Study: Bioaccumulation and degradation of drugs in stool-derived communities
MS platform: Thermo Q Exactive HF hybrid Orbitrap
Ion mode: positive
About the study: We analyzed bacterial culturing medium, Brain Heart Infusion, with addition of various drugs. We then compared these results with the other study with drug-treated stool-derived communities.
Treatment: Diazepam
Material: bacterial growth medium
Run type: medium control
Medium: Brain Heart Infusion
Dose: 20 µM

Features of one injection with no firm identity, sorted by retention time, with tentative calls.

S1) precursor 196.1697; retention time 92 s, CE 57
>25%: [196.1697 [precursor]]
<25%: [53.0391 [C4H5+] 55.0549 [C4H7+] 56.0501 [C3H6N+] 67.0548 [C5H7+] 69.0704 [C5H9+] 70.0657 [C4H8N+] 79.0546 [C6H7+] 81.0703 [C6H9+] 83.0860 [C6H11+] 84.0449 [C4H6NO+] 84.0811 [C5H10N+] 91.0545 [C7H7+] 93.0701 [C7H9+] 95.0494 [C6H7O+] 95.0859 [C7H11+] 97.0648 [C6H9O+ loss of C6H13N] 98.0970 [C6H12N+ loss of C6H10O] 119.0857 [C9H11+ loss of C3H11NO] 126.0753 136.0755 178.1596 [C12H20N+ loss of H2O]]
C12H22NO+; most likely C12H21NO as [M+H]+. No structure assigned. Estimated probability 0.74.
Structure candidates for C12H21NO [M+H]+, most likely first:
  5-[(E)-oct-1-enyl]pyrrolidin-2-one, CCCCCCC=CC1CCC(=O)N1, p=0.16
  something else, p=0.84

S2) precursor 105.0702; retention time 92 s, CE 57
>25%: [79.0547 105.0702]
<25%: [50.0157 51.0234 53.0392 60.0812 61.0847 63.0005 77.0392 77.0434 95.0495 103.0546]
Composition C8H9+; not identified further.

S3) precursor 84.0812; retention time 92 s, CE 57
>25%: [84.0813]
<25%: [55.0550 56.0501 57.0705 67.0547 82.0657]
Neutral losses: NH3 to 67.0547, HCN to 57.0705, C2H4 to 56.0501. Fragments with one fitting formula: 82.0657 C5H8N+, 67.0547 C5H7+, 57.0705 C4H9+, 56.0501 C3H6N+. Formula: undetermined. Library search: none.

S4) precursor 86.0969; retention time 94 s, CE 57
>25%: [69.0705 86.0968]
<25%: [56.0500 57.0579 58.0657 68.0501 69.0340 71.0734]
Neutral losses: NH3 to 69.0705, C2H4 to 58.0657. Fragments with one fitting formula: 69.0705 C5H9+, 58.0657 C3H8N+, 56.0500 C3H6N+. Formula: undetermined. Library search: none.

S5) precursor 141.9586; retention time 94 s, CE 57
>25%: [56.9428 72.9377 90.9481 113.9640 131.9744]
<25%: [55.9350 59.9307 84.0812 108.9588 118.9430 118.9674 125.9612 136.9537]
Reads as inorganic or metal-containing ion. Estimated probability 0.80.

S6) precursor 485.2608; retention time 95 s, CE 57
>25%: [84.0449 [C4H6NO+] 86.0969 [C5H12N+] 132.1021 [C6H14NO2+] 243.1341 [C11H19N2O4+]]
<25%: [56.0502 [C3H6N+] 69.0706 129.0660 [C5H9N2O2+] 197.1285 [C10H17N2O2+] 225.1242]
Best ion formula, uncertain: C22H37N4O8+. Class: Carboxylic acids and derivatives. Estimated probability 0.90.

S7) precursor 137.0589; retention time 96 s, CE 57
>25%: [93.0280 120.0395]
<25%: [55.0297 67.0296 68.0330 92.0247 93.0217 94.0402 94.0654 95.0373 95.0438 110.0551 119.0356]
Fragments with one fitting formula: 94.0402 C4H4N3+, 92.0247 C4H2N3+, 67.0296 C3H3N2+. Formula: undetermined. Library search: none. The spectrum may be mixed.

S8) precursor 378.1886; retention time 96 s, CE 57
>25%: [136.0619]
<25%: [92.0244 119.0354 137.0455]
Fragments with one fitting formula: 136.0619 C5H6N5+, 119.0354 C5H3N4+. Often a marker: 136.0619 (protonated adenine); isomers are possible. Formula: undetermined. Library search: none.

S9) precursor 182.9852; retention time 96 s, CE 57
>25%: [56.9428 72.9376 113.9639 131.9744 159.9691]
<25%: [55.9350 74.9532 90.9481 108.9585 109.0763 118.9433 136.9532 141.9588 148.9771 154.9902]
Reads as inorganic or metal-containing ion. Estimated probability 0.80.

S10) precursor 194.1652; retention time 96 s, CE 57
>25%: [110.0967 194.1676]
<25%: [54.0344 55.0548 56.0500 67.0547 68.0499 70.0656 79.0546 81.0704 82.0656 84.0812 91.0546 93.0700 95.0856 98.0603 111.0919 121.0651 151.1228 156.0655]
Tentative formulas, best first: C11H20N3+ (score 0.82, explains 80%). The first would be C11H19N3 as [M+H]+. Under C11H20N3+: assigned ions: 151.1228 C9H15N2+, 111.0919 C6H11N2+, 110.0967 C7H12N+, 82.0656 C5H8N+, 81.0704 C6H9+, 70.0656 C4H8N+, 67.0547 C5H7+. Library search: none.

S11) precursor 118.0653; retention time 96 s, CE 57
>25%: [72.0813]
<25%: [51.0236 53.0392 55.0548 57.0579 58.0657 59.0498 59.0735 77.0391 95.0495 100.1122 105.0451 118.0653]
Composition C8H8N+; not identified further. May be an in-source fragment. Much of the strong signal is not assigned to this ion. The spectrum may be mixed.

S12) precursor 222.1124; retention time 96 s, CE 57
>25%: [119.0732 [C8H9N+•] 158.0964 [C11H12N+ loss of CH2O2 + H2O] 176.1070 [C11H14NO+ loss of CH2O2]]
<25%: [79.0547 [C6H7+] 91.0546 [C7H7+] 103.0545 [C8H7+] 105.0701 107.0494 115.0546 117.0577 118.0653 [C8H8N+] 120.0809 129.0701 130.0652 143.0730 222.1122 [precursor]]
[M+H]+ of C12H15NO3; best candidate, uncertain: 2-(2-oxopropylamino)-3-phenylpropanoic acid, CC(=O)CNC(Cc1ccccc1)C(=O)O. Class: Carboxylic acids and derivatives. Estimated probability 0.65.
Structure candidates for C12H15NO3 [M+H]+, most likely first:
  2-(2-oxopropylamino)-3-phenylpropanoic acid, CC(=O)CNC(Cc1ccccc1)C(=O)O, p=0.65
  something else, p=0.35

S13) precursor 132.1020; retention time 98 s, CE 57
>25%: [86.0968 [C5H12N+ loss of CH2O2]]
<25%: [69.0705 [C5H9+ loss of CH5NO2]]
C6H14NO2+; most likely C6H13NO2 as [M+H]+. No structure assigned. Class: Carboxylic acids and derivatives. Estimated probability 0.77.
Structure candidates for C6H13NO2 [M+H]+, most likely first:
  Leucine, CC(C)CC(N)C(=O)O, p=0.34
  Isoleucine, CCC(C)C(N)C(=O)O, p=0.09
  something else, p=0.57

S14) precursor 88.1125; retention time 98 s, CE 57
>25%: [71.0860 [C5H11+ loss of NH3] 88.1125 [precursor]]
<25%: [52.9474 70.0658]
Best ion formula, uncertain: C5H14N+. Class: Organonitrogen compounds. Estimated probability 0.65.

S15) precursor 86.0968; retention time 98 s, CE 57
>25%: [69.0704 [C5H9+ loss of NH3] 86.0969 [precursor]]
<25%: [56.0500 [C3H6N+ loss of C2H6] 56.9935 57.0578 58.0655 [C3H8N+ loss of C2H4] 69.0340]
C5H12N+; most likely C5H11N as [M+H]+. No structure assigned. Estimated probability 0.79.
Structure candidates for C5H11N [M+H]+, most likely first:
  pentan-2-imine, CCCC(C)=N, p=0.15
  Piperidine, C1CCNCC1, p=0.10
  something else, p=0.75

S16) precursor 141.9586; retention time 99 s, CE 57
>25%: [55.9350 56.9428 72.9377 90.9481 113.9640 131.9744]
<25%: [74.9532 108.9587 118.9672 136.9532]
Reads as inorganic or metal-containing ion. Estimated probability 0.80.

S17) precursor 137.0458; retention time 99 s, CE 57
>25%: [120.0395 137.0459 [precursor]]
<25%: [55.0297 [C2H3N2+ loss of C3H2N2O] 65.0140 [C3HN2+ loss of C2H4N2O] 67.0296 [C3H3N2+ loss of C2H2N2O] 68.0330 82.0405 [C3H4N3+ loss of C2HNO] 92.0248 [C4H2N3+ loss of CH3NO] 93.0215 93.0280 94.0404 [C4H4N3+ loss of HNCO] 94.0653 95.0434 110.0351 [C4H4N3O+ loss of HCN] 110.0544 112.0510 119.0354 [C5H3N4+ loss of H2O]]
C5H5N4O+; most likely C5H4N4O as [M+H]+. No structure assigned. Estimated probability 1.00. The spectrum may be mixed.
Structure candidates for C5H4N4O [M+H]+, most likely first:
  Hypoxanthine, Oc1ncnc2nc[nH]c12, p=0.38
  2-Hydroxypurine, O=c1ncc2[nH]cnc2[nH]1, p=0.07
  Allopurinol, Oc1ncnc2n[nH]cc12, p=0.05
  1,3-dihydroimidazo[4,5-b]pyrazin-2-one, O=c1[nH]c2nccnc2[nH]1, p=0.04
  something else, p=0.46

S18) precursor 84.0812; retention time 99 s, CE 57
>25%: [56.0500 [C3H6N+ loss of C2H4] 84.0812 [precursor]]
<25%: [77.9135]
Best ion formula, uncertain: C5H10N+. Estimated probability 0.84.

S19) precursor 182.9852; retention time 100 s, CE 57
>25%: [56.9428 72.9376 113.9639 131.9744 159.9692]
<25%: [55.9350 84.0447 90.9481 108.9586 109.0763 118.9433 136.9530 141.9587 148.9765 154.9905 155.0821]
Reads as inorganic or metal-containing ion. Estimated probability 0.80.

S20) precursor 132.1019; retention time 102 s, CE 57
>25%: [86.0969 [C5H12N+ loss of CH2O2]]
<25%: [69.0703 [C5H9+ loss of CH5NO2]]
C6H14NO2+; most likely C6H13NO2 as [M+H]+. No structure assigned. Class: Carboxylic acids and derivatives. Estimated probability 0.77.
Structure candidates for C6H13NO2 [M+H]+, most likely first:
  Leucine, CC(C)CC(N)C(=O)O, p=0.34
  Isoleucine, CCC(C)C(N)C(=O)O, p=0.08
  Norleucine, CCCCC(N)C(=O)O, p=0.03
  something else, p=0.55

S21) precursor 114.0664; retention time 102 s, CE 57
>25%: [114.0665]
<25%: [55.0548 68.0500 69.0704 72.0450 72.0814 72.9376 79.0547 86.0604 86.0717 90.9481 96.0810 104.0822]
Composition C4H8N3O+; not identified further. May be an in-source fragment.

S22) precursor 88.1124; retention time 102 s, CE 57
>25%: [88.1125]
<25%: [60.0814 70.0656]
C5H14N+; most likely C5H13N as [M+H]+. No structure assigned.
